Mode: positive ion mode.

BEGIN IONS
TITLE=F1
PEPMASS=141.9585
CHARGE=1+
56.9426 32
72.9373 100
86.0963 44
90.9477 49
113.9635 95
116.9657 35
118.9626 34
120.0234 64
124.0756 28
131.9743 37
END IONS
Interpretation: Likely iron adduct ion: FeC3H4NO2+. (p = 0.97). Eluted at 35 s.

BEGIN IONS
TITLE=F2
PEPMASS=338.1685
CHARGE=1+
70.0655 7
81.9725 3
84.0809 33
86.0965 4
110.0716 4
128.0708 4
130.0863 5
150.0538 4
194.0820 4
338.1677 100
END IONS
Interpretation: Ion C14H25N3NaO5+, likely [M+Na]+ of C14H25N3O5; structure open. Another ion of the same compound would help confirm this. (p = 0.78). Eluted at 41 s.
Fragment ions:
  m/z 70.0655 C4H8N+
  m/z 84.0809 C5H10N+
  m/z 86.0965 C5H12N+
  m/z 110.0716 C5H8N3+
  m/z 128.0708 C6H10NO2+
  m/z 130.0863 C6H12NO2+
  m/z 194.0820 C10H12NO3+
  m/z 338.1677 C14H25N3NaO5+ precursor

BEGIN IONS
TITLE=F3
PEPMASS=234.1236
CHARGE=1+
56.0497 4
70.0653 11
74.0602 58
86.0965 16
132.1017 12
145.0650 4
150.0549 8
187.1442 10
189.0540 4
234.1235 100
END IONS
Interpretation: Ion formula probably C12H16N3O2+. This spectrum alone may not be enough to confirm it. (p = 0.82). Eluted at 41 s.
Fragment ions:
  m/z 56.0497 C3H6N+
  m/z 70.0653 C4H8N+
  m/z 74.0602 C3H8NO+
  m/z 86.0965 C5H12N+
  m/z 145.0650 C10H9O+ (loss of C2H7N3O)
  m/z 150.0549 C8H8NO2+ (loss of C4H8N2)
  m/z 234.1235 C12H16N3O2+ precursor

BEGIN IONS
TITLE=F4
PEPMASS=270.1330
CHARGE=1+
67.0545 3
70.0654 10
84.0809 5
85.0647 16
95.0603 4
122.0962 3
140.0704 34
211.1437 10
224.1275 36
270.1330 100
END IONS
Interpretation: Ion formula probably C13H20NO5+. (p = 0.82). Eluted at 42 s.
Fragment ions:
  m/z 67.0545 C5H7+
  m/z 70.0654 C4H8N+
  m/z 84.0809 C5H10N+
  m/z 85.0647 C5H9O+
  m/z 122.0962 C8H12N+
  m/z 140.0704 C7H10NO2+
  m/z 224.1275 C12H18NO3+ (loss of CH2O2)
  m/z 270.1330 C13H20NO5+ precursor

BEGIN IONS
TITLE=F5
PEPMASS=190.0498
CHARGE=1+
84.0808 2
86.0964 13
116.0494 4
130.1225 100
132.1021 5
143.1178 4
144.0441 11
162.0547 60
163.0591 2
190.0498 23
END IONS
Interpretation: Ion formula C10H8NO3+; adduct and structure open. Some main peaks are unassigned, so the spectrum may be mixed. Eluted at 39 s.

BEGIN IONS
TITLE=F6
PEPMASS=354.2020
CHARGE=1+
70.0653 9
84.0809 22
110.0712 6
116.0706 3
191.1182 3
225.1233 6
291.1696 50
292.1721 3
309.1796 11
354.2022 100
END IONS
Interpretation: Ion formula probably C17H28N3O5+. (p = 0.64). Eluted at 33 s.
Fragment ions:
  m/z 70.0653 C4H8N+
  m/z 84.0809 C5H10N+
  m/z 110.0712 C5H8N3+
  m/z 116.0706 C5H10NO2+
  m/z 191.1182 C11H15N2O+
  m/z 225.1233 C11H17N2O3+
  m/z 291.1696 C16H23N2O3+ (loss of CH5NO2)
  m/z 309.1796 C16H25N2O4+ (loss of CH3NO)
  m/z 354.2022 C17H28N3O5+ precursor

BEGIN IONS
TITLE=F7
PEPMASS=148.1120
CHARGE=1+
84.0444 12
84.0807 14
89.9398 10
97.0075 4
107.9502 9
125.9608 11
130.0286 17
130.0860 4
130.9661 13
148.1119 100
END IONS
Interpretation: Ion formula C10H14N+; adduct and structure open. May be an in-source fragment. Eluted at 39 s.

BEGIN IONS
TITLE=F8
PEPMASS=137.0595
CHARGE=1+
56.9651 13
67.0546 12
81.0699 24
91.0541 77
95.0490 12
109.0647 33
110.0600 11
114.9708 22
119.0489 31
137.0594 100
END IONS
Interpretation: Ion C8H9O2+, likely [M+H]+ of C8H8O2; structure open. (p = 0.77). Eluted at 36 s.
Ranked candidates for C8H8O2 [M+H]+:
  4-ethylcyclohexa-3,5-diene-1,2-dione, CCC1=CC(=O)C(=O)C=C1, p=0.05
  3-ethylcyclohexa-3,5-diene-1,2-dione, CCC1=CC=CC(=O)C1=O, p=0.05
  2,6-Dimethylbenzoquinone, CC1=CC(=O)C=C(C)C1=O, p=0.04
  none of these, p=0.86
Fragment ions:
  m/z 67.0546 C5H7+ (loss of C3H2O2)
  m/z 81.0699 C6H9+ (loss of C2O2)
  m/z 91.0541 C7H7+ (loss of CH2O2)
  m/z 95.0490 C6H7O+ (loss of C2H2O)
  m/z 109.0647 C7H9O+ (loss of CO)
  m/z 119.0489 C8H7O+ (loss of H2O)
  m/z 137.0594 C8H9O2+ precursor

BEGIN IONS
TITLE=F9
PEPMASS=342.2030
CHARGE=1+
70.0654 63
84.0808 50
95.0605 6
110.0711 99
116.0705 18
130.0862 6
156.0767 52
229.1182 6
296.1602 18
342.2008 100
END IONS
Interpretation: Small ions: 156.0767 C6H10N3O2+, 130.0862 C6H12NO2+, 116.0705 C5H10NO2+, 110.0711 C5H8N3+, 95.0605 C5H7N2+, 84.0808 C5H10N+, 70.0654 C4H8N+. Eluted at 33 s.

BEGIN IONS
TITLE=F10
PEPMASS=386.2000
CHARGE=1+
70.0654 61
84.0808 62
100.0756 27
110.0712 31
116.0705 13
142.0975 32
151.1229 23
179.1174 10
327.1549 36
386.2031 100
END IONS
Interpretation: Small ions: 151.1229 C9H15N2+, 142.0975 C6H12N3O+, 116.0705 C5H10NO2+, 110.0712 C5H8N3+, 100.0756 C5H10NO+, 84.0808 C5H10N+, 70.0654 C4H8N+. Eluted at 34 s.

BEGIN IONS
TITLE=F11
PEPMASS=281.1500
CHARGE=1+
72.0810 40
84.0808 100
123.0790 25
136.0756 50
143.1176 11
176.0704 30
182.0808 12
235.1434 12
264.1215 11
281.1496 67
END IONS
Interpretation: Ion formula C14H21N2O4+; adduct and structure open. Class: Carboxylic acids and derivatives. This scan alone may not settle the call. (p = 0.94). Eluted at 34 s.
Ranked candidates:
  C[N+](C)(C)CC(=O)NC(Cc1ccc(O)cc1)C(=O)O as [M]+, p=0.30
  Val-Tyr, CC(C)C(N)C(=O)NC(Cc1ccc(O)cc1)C(=O)O as [M+H]+, p=0.08
  none of these, p=0.62
Fragment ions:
  m/z 72.0810 C4H10N+
  m/z 84.0808 C5H10N+
  m/z 136.0756 C8H10NO+
  m/z 143.1176 C7H15N2O+
  m/z 176.0704 C10H10NO2+
  m/z 182.0808 C9H12NO3+ (loss of C5H9NO)
  m/z 235.1434 C13H19N2O2+ (loss of CH2O2)
  m/z 281.1496 C14H21N2O4+ precursor

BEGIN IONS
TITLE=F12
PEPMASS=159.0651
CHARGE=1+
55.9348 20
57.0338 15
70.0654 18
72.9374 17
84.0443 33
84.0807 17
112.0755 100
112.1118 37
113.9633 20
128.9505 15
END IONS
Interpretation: Small ions: 84.0443 C4H6NO+, 57.0338 C3H5O+. Eluted at 35 s.

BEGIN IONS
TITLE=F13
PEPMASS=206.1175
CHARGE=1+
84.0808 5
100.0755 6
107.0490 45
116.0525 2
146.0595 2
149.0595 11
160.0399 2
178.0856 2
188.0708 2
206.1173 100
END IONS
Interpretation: Ion C12H16NO2+, likely [M+H]+ of C12H15NO2; structure open. (p = 0.73). Eluted at 38 s.
Ranked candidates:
  N-cyclopropyl-3-(4-hydroxyphenyl)propanamide, O=C(CCc1ccc(O)cc1)NC1CC1 as [M+H]+, p=0.43
  O=C(CCc1ccc(O)cc1)NCCCO as [M+H-H2O]+ (in silico), p=0.03
  none of these, p=0.54
Fragment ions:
  m/z 84.0808 C5H10N+
  m/z 100.0755 C5H10NO+
  m/z 107.0490 C7H7O+ (loss of C5H9NO)
  m/z 146.0595 C9H8NO+ (loss of C3H8O)
  m/z 149.0595 C9H9O2+ (loss of C3H7N)
  m/z 178.0856 C10H12NO2+ (loss of C2H4)
  m/z 206.1173 C12H16NO2+ precursor

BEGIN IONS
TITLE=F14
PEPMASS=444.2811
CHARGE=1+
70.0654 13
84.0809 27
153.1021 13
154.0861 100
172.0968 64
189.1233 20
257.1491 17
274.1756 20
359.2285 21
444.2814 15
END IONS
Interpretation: Small ions: 172.0968 C8H14NO3+, 154.0861 C8H12NO2+, 153.1021 C8H13N2O+, 84.0809 C5H10N+, 70.0654 C4H8N+. Candidate ion formulas, none certain: C20H38N5O6+, score 0.21. Eluted at 32 s.

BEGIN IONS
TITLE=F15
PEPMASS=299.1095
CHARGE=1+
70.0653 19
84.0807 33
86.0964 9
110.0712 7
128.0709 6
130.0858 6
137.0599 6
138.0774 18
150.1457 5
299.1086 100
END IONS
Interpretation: Candidate ion formulas, none certain: C10H15N6O5+, score 0.51. The first would be C10H14N6O5 as [M+H]+. Assuming C10H15N6O5+: assigned ions: 138.0774 C5H8N5+, 130.0858 C6H12NO2+, 128.0709 C6H10NO2+, 110.0712 C5H8N3+, 86.0964 C5H12N+, 84.0807 C5H10N+, 70.0653 C4H8N+. Eluted at 40 s.

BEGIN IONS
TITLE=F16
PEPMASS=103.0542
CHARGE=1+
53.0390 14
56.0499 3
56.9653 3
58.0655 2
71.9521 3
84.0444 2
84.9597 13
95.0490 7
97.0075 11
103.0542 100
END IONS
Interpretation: Ion formula C8H7+; adduct and structure open. Another ion of the same compound would help confirm this. Eluted at 31 s.

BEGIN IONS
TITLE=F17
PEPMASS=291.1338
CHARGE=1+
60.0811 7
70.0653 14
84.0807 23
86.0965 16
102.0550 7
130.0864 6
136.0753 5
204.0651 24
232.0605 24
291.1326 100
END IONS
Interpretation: Ion formula probably C15H19N2O4+. (p = 0.82). Eluted at 34 s.
Ranked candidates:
  C[N+](C)(C)CC(=O)Oc1ccc2[nH]cc(CC(=O)O)c2c1 as [M]+ (in silico), p=0.15
  2-(butanoylamino)-3-(5-hydroxy-1H-indol-3-yl)propanoic acid, CCCC(=O)NC(Cc1c[nH]c2ccc(O)cc12)C(=O)O as [M+H]+, p=0.05
  none of these, p=0.80
Fragment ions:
  m/z 60.0811 C3H10N+
  m/z 70.0653 C4H8N+
  m/z 84.0807 C5H10N+
  m/z 86.0965 C5H12N+
  m/z 102.0550 C4H8NO2+
  m/z 130.0864 C6H12NO2+
  m/z 136.0753 C8H10NO+
  m/z 204.0651 C11H10NO3+ (loss of C4H9NO)
  m/z 232.0605 C12H10NO4+ (loss of C3H9N)
  m/z 291.1326 C15H19N2O4+ precursor

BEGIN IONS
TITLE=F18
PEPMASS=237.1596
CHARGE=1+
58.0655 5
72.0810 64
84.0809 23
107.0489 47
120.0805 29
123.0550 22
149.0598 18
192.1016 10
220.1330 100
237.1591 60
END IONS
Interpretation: [M+H]+ of C13H20N2O2; best candidate, uncertain: N-(4-aminobutyl)-3-(4-hydroxyphenyl)propanimidic acid, NCCCCNC(=O)CCc1ccc(O)cc1. (p = 0.62). Eluted at 37 s.
Ranked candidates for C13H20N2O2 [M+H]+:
  N-(4-aminobutyl)-3-(4-hydroxyphenyl)propanimidic acid, NCCCCNC(=O)CCc1ccc(O)cc1, p=0.62
  N-(4-aminobutyl)-3-(2-hydroxyphenyl)propanamide, NCCCCNC(=O)CCc1ccccc1O, p=0.04
  none of these, p=0.34
Fragment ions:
  m/z 58.0655 C3H8N+
  m/z 72.0810 C4H10N+
  m/z 84.0809 C5H10N+
  m/z 107.0489 C7H7O+
  m/z 120.0805 C8H10N+
  m/z 123.0550 C6H7N2O+
  m/z 149.0598 C9H9O2+ (loss of C4H12N2)
  m/z 192.1016 C11H14NO2+ (loss of C2H7N)
  m/z 220.1330 C13H18NO2+ (loss of NH3)
  m/z 237.1591 C13H21N2O2+ precursor

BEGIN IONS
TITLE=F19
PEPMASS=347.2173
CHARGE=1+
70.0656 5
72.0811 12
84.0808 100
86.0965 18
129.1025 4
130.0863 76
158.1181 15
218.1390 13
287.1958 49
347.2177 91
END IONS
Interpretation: Ion C16H31N2O6+, likely [M+H]+ of C16H30N2O6; structure open. (p = 0.71). Eluted at 37 s.
Fragment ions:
  m/z 70.0656 C4H8N+
  m/z 72.0811 C4H10N+
  m/z 84.0808 C5H10N+
  m/z 86.0965 C5H12N+
  m/z 129.1025 C6H13N2O+
  m/z 130.0863 C6H12NO2+
  m/z 158.1181 C8H16NO2+
  m/z 218.1390 C10H20NO4+
  m/z 287.1958 C14H27N2O4+ (loss of C2H4O2)
  m/z 347.2177 C16H31N2O6+ precursor

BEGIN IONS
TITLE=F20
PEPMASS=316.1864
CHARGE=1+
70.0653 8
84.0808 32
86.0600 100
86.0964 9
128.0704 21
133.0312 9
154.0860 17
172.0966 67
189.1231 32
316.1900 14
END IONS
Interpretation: Ion C14H26N3O5+, likely [M+H]+ of C14H25N3O5; structure open. This scan alone may not settle the call. (p = 0.73). Eluted at 40 s.
Fragment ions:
  m/z 70.0653 C4H8N+
  m/z 84.0808 C5H10N+
  m/z 86.0600 C4H8NO+
  m/z 86.0964 C5H12N+
  m/z 128.0704 C6H10NO2+
  m/z 154.0860 C8H12NO2+
  m/z 172.0966 C8H14NO3+
  m/z 189.1231 C8H17N2O3+
  m/z 316.1900 C14H26N3O5+ precursor

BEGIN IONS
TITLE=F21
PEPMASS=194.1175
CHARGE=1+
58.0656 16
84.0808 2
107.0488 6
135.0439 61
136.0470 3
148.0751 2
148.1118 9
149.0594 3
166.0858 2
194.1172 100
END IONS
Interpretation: Tentatively (4-carboxyphenyl)methyl-trimethylazanium, C[N+](C)(C)Cc1ccc(C(=O)O)cc1 or a related isomer (C11H16NO2, [M]+). (p = 0.52). Eluted at 39 s.
Ranked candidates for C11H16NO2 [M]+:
  (4-carboxyphenyl)methyl-trimethylazanium, C[N+](C)(C)Cc1ccc(C(=O)O)cc1, p=0.49
  (3-carboxyphenyl)methyl-trimethylazanium, C[N+](C)(C)Cc1cccc(C(=O)O)c1, p=0.06
  none of these, p=0.45
Fragment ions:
  m/z 58.0656 C3H8N+
  m/z 107.0488 C7H7O+ (loss of C4H9NO)
  m/z 135.0439 C8H7O2+ (loss of C3H9N)
  m/z 148.1118 C10H14N+ (loss of CH2O2)
  m/z 149.0594 C9H9O2+ (loss of C2H7N)
  m/z 194.1172 C11H16NO2+ precursor

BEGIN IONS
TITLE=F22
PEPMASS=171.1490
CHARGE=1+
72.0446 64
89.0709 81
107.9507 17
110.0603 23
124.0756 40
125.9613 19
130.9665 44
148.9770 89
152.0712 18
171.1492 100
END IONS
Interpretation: Ion formula probably C9H19N2O+. Eluted at 42 s.

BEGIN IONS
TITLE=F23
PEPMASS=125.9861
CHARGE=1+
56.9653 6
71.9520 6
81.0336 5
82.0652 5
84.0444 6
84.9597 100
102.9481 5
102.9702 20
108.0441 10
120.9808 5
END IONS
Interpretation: Likely calcium adduct ion: CaC3H4NO2+. (p = 0.65). Eluted at 38 s.

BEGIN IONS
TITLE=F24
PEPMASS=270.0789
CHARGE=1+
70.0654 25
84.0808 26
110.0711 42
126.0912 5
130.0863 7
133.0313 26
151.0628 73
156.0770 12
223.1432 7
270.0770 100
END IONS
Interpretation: Small ions: 130.0863 C6H12NO2+, 126.0912 C7H12NO+, 84.0808 C5H10N+, 70.0654 C4H8N+. Eluted at 35 s.

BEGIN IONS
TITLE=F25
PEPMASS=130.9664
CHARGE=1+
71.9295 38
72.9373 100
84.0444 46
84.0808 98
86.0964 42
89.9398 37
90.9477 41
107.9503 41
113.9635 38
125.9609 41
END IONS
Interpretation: Reads as inorganic or metal-containing ion. (p = 0.80). Eluted at 34 s.

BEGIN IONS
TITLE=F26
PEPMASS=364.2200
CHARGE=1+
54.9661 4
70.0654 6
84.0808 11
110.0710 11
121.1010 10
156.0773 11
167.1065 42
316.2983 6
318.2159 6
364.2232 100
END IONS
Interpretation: Losses from the precursor: CH2O2 to 318.2159. Small ions: 121.1010 C9H13+, 110.0710 C5H8N3+, 84.0808 C5H10N+, 70.0654 C4H8N+. Candidate ion formulas, none certain: C17H31N3NaO4+, score 0.12. Eluted at 42 s.

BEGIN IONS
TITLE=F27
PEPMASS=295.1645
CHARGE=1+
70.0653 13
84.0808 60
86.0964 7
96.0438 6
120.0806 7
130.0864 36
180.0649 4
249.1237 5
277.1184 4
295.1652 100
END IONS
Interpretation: Ion C15H23N2O4+, likely [M+H]+ of C15H22N2O4; structure open. (p = 0.73). Eluted at 40 s.
Ranked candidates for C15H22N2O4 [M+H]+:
  NCCCCC(NC(Cc1ccccc1)C(=O)O)C(=O)O, p=0.50
  CC(O)C(C)C(N)C(=O)NC(Cc1ccccc1)C(=O)O, p=0.06
  none of these, p=0.44
Fragment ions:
  m/z 70.0653 C4H8N+
  m/z 84.0808 C5H10N+
  m/z 86.0964 C5H12N+
  m/z 96.0438 C5H6NO+
  m/z 120.0806 C8H10N+
  m/z 130.0864 C6H12NO2+
  m/z 180.0649 C9H10NO3+
  m/z 249.1237 C13H17N2O3+ (loss of C2H6O)
  m/z 295.1652 C15H23N2O4+ precursor

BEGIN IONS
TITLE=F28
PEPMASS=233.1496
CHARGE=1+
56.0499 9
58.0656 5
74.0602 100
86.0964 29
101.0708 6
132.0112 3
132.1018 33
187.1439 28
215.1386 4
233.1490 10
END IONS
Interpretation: Ion C10H21N2O4+, likely [M+H]+ of C10H20N2O4; structure open. (p = 0.99). Eluted at 32 s.
Ranked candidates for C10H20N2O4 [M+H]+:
  Threonylleucine, CC(C)CC(NC(=O)C(N)C(C)O)C(=O)O, p=0.30
  Thr-Ile, CCC(C)C(NC(=O)C(N)C(C)O)C(=O)O, p=0.10
  none of these, p=0.60
Fragment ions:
  m/z 56.0499 C3H6N+
  m/z 58.0656 C3H8N+
  m/z 74.0602 C3H8NO+
  m/z 86.0964 C5H12N+
  m/z 101.0708 C4H9N2O+
  m/z 132.1018 C6H14NO2+
  m/z 187.1439 C9H19N2O2+ (loss of CH2O2)
  m/z 215.1386 C10H19N2O3+ (loss of H2O)
  m/z 233.1490 C10H21N2O4+ precursor

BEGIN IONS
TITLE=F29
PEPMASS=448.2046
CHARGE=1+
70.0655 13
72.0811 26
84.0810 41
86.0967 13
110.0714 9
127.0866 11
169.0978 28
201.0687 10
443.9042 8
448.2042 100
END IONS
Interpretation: Small ions: 127.0866 C6H11N2O+, 110.0714 C5H8N3+, 86.0967 C5H12N+, 84.0810 C5H10N+, 72.0811 C4H10N+, 70.0655 C4H8N+. Eluted at 35 s.

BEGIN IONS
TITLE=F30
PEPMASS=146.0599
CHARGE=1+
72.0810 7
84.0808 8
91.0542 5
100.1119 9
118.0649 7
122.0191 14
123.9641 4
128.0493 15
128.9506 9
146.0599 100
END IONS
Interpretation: Ion formula C9H8NO+; adduct and structure open. Eluted at 40 s.

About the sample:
Sample origin: Mus musculus
Instrument: Q Exactive
Sample metadata: time: post stress; material: stool; sleep: sleep deprivation; latitude and longitude as deposited: 42.06 N, 87.67 W; strain: C57BL/6N; extract: methanol-water (1:1); method: C18 reverse phase, positive mode, Q Exactive; treatment: BBS (control)
Study: ONR Primary - Stool
